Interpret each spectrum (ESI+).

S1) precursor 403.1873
dominant (over 50%) | 213.0878 [C12H14NaO2+]
major (15 to 50%) | 215.1055 [C14H15O2+], 231.0983 [C12H16NaO3+]
minor (4 to 15%) | 214.0923, 232.0986
What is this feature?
[2M+Na]+ of C12H14O2, probably Butylphthalide, CCCCC1OC(=O)c2ccccc21. Another ion of the same compound would help confirm this. Retention time: 359 s.

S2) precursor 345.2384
dominant (over 50%) | 186.1481 [C10H20NO2+]
minor (4 to 15%) | 86.0986, 101.0592 [C5H9O2+], 168.1378 [C10H18NO+], 187.1511, 345.2405 [C17H33N2O5+ precursor]
trace (up to 4%) | 100.0761, 188.1552
Annotation?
Ion C17H33N2O5+, likely [M+H]+ of C17H32N2O5; structure open. Likely class: Carboxylic acids and derivatives. Retention time: 200 s.

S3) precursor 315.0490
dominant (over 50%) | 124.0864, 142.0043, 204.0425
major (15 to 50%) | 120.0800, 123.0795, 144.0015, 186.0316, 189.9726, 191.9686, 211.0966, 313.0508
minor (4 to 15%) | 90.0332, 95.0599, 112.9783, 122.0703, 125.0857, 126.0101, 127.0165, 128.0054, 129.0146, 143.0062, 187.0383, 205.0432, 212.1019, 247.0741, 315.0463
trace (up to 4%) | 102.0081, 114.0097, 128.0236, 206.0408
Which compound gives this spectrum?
Ion C12H14ClN4O2S+, likely [M+H]+ of C12H13ClN4O2S; structure open. What was isolated is the M+2 isotope of that ion. Retention time: 251 s.

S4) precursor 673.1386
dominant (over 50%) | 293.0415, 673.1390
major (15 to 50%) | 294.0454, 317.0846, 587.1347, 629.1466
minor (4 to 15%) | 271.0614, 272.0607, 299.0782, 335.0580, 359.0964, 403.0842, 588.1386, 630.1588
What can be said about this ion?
Neutral losses: CO2 to 629.1466, C3H2O3 to 587.1347. Retention time: 255 s.

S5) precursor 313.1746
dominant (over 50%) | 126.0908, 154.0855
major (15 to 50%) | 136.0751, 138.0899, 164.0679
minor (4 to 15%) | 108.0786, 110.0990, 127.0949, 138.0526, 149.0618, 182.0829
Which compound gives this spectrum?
Formula candidates: C15H25N2O5+ (score 0.14, explains 71%). Fragments with one fitting formula: 154.0855 C8H12NO2+, 136.0751 C8H10NO+, 126.0908 C7H12NO+. Often a marker: 136.0751 (tyrosine immonium); isomers are possible. Retention time: 271 s.

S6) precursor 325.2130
dominant (over 50%) | 166.1219 [C10H16NO+]
major (15 to 50%) | 110.0590 [C6H8NO+]
minor (4 to 15%) | 82.0643 [C5H8N+], 124.0714, 167.1262
What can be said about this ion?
Ion formula probably C17H29N2O4+. Retention time: 306 s.

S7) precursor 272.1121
dominant (over 50%) | 110.0594 [C6H8NO+], 156.0639 [C7H10NO3+]
minor (4 to 15%) | 82.0659, 97.0651 [C6H9O+], 98.0613, 101.0227 [C4H5O3+], 111.0641, 138.0532 [C7H8NO2+], 151.0745 [C9H11O2+], 157.0659, 173.0081 [C6H5O6+ loss of C6H13N], 179.0722
Which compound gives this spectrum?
Ion formula probably C12H18NO6+. Retention time: 75 s.

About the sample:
Source given for the study: food metagenome
Instrument: maXis
Run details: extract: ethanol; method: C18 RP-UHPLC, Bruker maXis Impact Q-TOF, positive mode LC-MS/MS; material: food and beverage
Data set: Global Foodomics dataset 3500
